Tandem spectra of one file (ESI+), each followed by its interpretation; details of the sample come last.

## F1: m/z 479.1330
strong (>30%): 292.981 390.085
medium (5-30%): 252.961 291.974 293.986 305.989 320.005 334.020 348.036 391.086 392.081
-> Reads as metal adduct ion. Estimated probability 0.59. RT 548 s.

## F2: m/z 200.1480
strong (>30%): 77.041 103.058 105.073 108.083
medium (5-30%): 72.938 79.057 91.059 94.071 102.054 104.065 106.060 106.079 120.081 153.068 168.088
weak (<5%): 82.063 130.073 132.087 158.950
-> Best ion formula, uncertain: C11H22NS+. Estimated probability 0.58. RT 310 s.
Fragment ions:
- m/z 105.073 C5H13S+ (loss of C6H9N)
- m/z 103.058 C5H11S+ (loss of C6H11N)
- m/z 77.041 C3H9S+

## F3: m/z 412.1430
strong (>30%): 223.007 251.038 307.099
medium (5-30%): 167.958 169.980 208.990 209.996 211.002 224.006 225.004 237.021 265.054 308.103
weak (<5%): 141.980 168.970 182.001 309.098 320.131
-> Reads as iron adduct ion (FeC15H34NO6S+). Estimated probability 0.64. RT 321 s.

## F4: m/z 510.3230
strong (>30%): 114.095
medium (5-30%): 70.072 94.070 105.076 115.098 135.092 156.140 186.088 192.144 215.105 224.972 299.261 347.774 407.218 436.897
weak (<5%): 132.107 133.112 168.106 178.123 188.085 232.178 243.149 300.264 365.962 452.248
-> Best ion formula, uncertain: C24H49NO8P+. Much of the strong signal is not assigned to this ion. RT 249 s.
